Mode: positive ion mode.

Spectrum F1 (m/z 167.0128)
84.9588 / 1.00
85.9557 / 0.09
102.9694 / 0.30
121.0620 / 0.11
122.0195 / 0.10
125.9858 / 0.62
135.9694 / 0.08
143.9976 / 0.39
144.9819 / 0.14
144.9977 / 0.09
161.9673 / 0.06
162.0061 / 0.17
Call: Reads as inorganic or metal-containing ion. (p = 0.80). tR 4.9 min.

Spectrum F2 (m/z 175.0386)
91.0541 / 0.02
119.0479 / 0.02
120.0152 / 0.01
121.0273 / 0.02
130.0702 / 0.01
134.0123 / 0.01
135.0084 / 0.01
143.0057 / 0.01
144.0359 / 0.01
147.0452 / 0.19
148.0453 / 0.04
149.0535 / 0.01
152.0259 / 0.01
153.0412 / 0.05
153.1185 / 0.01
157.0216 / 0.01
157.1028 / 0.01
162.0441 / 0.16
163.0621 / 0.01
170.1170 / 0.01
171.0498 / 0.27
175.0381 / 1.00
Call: Tentative composition C10H7O3+. tR 4.8 min.

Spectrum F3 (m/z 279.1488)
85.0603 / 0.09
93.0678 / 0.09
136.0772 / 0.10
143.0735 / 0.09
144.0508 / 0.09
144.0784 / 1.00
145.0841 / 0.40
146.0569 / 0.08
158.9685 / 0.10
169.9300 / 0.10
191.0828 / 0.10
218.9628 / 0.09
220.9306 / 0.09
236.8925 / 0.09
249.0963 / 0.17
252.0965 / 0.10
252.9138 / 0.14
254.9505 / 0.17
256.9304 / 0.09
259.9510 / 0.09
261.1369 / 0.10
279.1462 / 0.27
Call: Tentative composition C18H19N2O+. Some main peaks are unassigned, so the spectrum may be mixed. tR 5.0 min.

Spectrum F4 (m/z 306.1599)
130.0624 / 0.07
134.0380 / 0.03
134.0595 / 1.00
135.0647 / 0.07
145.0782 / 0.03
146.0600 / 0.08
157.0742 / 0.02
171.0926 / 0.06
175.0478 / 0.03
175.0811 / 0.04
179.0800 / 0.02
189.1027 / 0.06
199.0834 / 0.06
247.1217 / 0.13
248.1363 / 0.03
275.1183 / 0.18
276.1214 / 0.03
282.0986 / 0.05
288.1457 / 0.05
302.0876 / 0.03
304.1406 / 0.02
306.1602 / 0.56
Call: Tentative composition C19H20N3O+. This scan alone may not settle the call. (p = 0.69). tR 4.8 min.
Chance of each structure for C19H19N3O [M+H]+: Goshuyuamide I, CNc1ccccc1C(=O)N1CCc2c([nH]c3ccccc23)C1, p=13%; other, p=87%
Peaks: 306.1602 C19H20N3O+ (precursor); 275.1183 C18H15N2O+ (CH5N lost); 247.1217 C17H15N2+ (C2H5NO lost); 189.1027 C11H13N2O+; 171.0926 C11H11N2+; 146.0600 C9H8NO+; 134.0595 C8H8NO+

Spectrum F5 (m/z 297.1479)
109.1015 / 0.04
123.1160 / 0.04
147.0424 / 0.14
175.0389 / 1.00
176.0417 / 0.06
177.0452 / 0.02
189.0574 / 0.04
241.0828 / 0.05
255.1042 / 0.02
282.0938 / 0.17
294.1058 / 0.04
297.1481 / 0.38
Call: C19H21O3+; most likely C19H20O3 as [M+H]+. No structure assigned. This scan alone may not settle the call. (p = 0.72). tR 4.8 min.
Peaks: 297.1481 C19H21O3+ (precursor); 175.0389 C10H7O3+; 123.1160 C9H15+

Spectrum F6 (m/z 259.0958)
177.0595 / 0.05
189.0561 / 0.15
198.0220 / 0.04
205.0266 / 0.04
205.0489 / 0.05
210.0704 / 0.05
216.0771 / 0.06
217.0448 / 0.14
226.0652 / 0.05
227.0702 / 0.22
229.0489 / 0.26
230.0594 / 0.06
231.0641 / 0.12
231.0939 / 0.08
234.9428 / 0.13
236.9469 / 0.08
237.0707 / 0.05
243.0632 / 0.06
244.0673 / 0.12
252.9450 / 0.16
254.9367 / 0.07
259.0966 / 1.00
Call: Tentative composition C15H15O4+. tR 4.9 min.

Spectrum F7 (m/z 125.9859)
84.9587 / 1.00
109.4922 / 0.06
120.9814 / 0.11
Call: Reads as inorganic or metal-containing ion. (p = 0.80). tR 5.0 min.

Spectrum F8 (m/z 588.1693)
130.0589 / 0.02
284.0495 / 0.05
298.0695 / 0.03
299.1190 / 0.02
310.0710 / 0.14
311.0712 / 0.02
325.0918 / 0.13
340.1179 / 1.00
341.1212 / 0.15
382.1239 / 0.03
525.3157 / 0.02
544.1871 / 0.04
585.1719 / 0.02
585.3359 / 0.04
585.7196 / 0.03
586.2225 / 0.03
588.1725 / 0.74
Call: C28H30NO13+; most likely C28H29NO13 as [M+H]+. No structure assigned. (p = 0.81). tR 4.9 min.
Peaks: 588.1725 C28H30NO13+ (precursor); 340.1179 C19H18NO5+; 325.0918 C15H17O8+; 310.0710 C17H12NO5+

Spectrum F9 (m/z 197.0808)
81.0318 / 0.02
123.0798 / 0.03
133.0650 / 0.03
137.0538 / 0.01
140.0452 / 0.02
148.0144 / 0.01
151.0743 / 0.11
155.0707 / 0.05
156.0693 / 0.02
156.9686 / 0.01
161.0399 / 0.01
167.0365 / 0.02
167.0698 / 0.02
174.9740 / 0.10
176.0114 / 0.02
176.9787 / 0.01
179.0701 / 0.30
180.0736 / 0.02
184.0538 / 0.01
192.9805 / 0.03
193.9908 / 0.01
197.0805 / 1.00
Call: [M+H]+ of C10H12O4; best candidate, uncertain: Xanthoxylin, COc1cc(O)c(C(C)=O)c(OC)c1. (p = 0.52). tR 4.9 min.
Chance of each structure for C10H12O4 [M+H]+: Xanthoxylin, COc1cc(O)c(C(C)=O)c(OC)c1, p=52%; Divaric acid, CCCc1cc(O)cc(O)c1C(=O)O, p=8%; other, p=40%
Peaks: 197.0805 C10H13O4+ (precursor); 179.0701 C10H11O3+ (H2O lost); 167.0698 C9H11O3+ (CH2O lost); 155.0707 C8H11O3+ (C2H2O lost); 151.0743 C9H11O2+ (CH2O2 lost); 133.0650 C9H9O+ (CH2O2 + H2O lost); 123.0798 C8H11O+ (C2H2O3 lost)

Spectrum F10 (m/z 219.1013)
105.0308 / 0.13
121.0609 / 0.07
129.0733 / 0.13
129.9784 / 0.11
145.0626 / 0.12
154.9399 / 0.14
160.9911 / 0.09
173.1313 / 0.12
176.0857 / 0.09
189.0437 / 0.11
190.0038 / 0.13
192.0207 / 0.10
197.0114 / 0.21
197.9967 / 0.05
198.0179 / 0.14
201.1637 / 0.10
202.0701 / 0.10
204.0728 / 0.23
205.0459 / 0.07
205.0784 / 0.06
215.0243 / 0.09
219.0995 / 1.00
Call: Tentative composition C13H15O3+. This scan alone may not settle the call. Some main peaks are unassigned, so the spectrum may be mixed. tR 5.0 min.

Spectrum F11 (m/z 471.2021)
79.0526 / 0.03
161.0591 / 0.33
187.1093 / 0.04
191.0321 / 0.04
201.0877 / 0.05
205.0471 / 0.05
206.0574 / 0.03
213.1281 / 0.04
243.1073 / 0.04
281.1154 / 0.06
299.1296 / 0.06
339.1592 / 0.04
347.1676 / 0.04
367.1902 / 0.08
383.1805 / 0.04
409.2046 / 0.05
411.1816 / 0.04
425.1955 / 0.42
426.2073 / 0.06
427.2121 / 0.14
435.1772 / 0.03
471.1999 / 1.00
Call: [M+H]+ of C26H30O8; best candidate, uncertain: Limonin, CC1(C)OC2CC(=O)OCC23C1CC(=O)C1(C)C3CCC2(C)C(c3ccoc3)OC(=O)C3OC321. (p = 0.61). tR 4.8 min.
Chance of each structure for C26H30O8 [M+H]+: Limonin, CC1(C)OC2CC(=O)OCC23C1CC(=O)C1(C)C3CCC2(C)C(c3ccoc3)OC(=O)C3OC321, p=61%; CC1(O)CC2CC(=O)OCC23C1CC(=O)C1(C)C3CCC2(C)C(c3ccoc3)OC(=O)C3OC321, p=9%; CC1(C)OC2CC(=O)OCC23C1C(=O)CC1(C)C3CCC2(C)C(c3ccoc3)OC(=O)C3OC321, p=7%; CC1(C)OC2CC(=O)OCC23C1CC(=O)C1(C)C3CCC2(C)C(c3ccco3)OC(=O)C3OC321, p=5%; CC1(C)OC2CCC(=O)OC23C1CC(=O)C1(C)C3CCC2(C)C(c3ccoc3)OC(=O)C3OC321, p=5%; other, p=13%
Peaks: 471.1999 C26H31O8+ (precursor); 435.1772 C26H27O6+ (2 H2O lost); 427.2121 C25H31O6+ (CO2 lost); 425.1955 C25H29O6+ (CH2O2 lost); 411.1816 C24H27O6+ (C2H4O2 lost); 367.1902 C23H27O4+; 339.1592 C21H23O4+; 299.1296 C18H19O4+; 281.1154 C18H17O3+; 243.1073 C8H19O8+; 213.1281 C15H17O+; 191.0321 C10H7O4+; 161.0591 C10H9O2+

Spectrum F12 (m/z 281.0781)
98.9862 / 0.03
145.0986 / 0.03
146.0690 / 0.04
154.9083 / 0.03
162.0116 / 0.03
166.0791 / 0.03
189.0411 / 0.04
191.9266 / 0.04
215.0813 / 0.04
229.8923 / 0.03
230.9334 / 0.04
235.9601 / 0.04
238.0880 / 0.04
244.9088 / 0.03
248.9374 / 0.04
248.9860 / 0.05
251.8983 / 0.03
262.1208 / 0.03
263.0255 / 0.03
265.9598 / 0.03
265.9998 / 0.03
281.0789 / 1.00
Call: The ion is C15H14NaO4+. Another ion of the same compound would help confirm this. tR 5.1 min.

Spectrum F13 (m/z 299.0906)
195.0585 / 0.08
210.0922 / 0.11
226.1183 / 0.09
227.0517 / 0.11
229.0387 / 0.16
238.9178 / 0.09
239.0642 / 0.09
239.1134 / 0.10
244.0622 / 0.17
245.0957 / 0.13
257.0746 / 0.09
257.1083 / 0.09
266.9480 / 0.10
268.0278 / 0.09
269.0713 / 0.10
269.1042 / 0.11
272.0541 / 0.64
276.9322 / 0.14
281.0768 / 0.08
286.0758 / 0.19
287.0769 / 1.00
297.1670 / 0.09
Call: Tentative composition C17H15O5+. Some main peaks are unassigned, so the spectrum may be mixed. tR 5.1 min.

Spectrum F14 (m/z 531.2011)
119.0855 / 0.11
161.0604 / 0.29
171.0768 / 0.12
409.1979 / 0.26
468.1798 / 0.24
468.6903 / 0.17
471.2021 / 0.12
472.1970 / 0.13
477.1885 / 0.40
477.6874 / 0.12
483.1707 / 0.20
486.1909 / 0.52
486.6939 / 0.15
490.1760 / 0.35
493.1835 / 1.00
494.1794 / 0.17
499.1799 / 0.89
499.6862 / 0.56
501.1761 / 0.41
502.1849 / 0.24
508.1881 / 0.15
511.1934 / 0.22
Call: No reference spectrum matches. No confident formula. Mass differences fit HF to 511.1934. Fragments with one fitting formula: 119.0855 C9H11+. tR 4.9 min.

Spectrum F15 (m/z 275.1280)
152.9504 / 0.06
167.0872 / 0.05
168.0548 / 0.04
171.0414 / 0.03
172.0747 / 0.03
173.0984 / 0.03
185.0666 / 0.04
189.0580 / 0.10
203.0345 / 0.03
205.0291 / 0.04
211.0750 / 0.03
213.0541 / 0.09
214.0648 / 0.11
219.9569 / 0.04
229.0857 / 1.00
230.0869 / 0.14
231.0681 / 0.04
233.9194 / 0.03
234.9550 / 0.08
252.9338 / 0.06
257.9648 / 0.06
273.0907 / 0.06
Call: C16H19O4+; most likely C16H18O4 as [M+H]+. No structure assigned. (p = 0.78). tR 4.9 min.
Peaks: 229.0857 C14H13O3+ (C2H6O lost); 213.0541 C13H9O3+ (C3H10O lost)

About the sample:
Organism: Citrus sinensis
MS platform: maXis 4G
Preparation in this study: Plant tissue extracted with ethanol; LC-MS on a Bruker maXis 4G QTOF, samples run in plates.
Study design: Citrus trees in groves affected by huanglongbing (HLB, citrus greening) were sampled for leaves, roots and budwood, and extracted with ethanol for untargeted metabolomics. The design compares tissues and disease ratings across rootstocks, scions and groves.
Sample metadata: material: Roots; health: Sick; hlb disease rating: 4; strain: Valencia; genotype: rootstock: Swingle
Project: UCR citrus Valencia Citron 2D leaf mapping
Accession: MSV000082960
